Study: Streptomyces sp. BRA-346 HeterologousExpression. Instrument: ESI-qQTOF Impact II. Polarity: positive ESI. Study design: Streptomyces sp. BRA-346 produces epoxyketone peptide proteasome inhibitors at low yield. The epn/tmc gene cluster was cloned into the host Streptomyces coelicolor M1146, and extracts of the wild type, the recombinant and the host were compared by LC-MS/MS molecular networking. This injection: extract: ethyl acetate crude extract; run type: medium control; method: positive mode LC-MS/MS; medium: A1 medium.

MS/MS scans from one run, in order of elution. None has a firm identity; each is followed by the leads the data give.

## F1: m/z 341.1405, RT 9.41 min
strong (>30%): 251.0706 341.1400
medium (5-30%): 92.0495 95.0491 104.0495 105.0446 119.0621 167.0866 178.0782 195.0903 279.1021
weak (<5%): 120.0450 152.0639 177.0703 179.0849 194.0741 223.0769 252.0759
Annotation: Small ions: 105.0446 C6H5N2+, 104.0495 C7H6N+, 92.0495 C6H6N+.

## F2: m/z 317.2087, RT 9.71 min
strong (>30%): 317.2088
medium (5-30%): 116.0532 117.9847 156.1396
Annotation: Composition C18H30NaO3+; not identified further. Another ion of the same compound would help confirm this.

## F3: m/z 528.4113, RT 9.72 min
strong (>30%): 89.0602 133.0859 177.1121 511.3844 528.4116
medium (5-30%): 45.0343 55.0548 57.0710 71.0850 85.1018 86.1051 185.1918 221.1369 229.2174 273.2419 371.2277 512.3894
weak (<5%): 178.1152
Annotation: [M+NH4]+ of C26H54O9; a weak lead is CCCCCCCCCCOCCOCCOCCOCCOCCOCCOCCOCCO or something close to it.
Peak formulas, by exact mass: m/z 45.0343 C2H5O+ | m/z 55.0548 C4H7+ | m/z 57.0710 C4H9+ | m/z 71.0850 C5H11+ | m/z 85.1018 C6H13+ | m/z 89.0602 C4H9O2+ | m/z 133.0859 C6H13O3+ | m/z 177.1121 C8H17O4+ | m/z 229.2174 C14H29O2+ | m/z 371.2277 C16H35O9+ loss of C10H23N | m/z 511.3844 C26H55O9+ loss of NH3 | m/z 528.4116 C26H58NO9+ precursor
Chance of each structure for C26H54O9 [M+NH4]+: 59% CCCCCCCCCCOCCOCCOCCOCCOCCOCCOCCOCCO | 4% CC(C)CCCCCCCOCCOCCOCCOCCOCCOCCOCCOCCO | 37% other
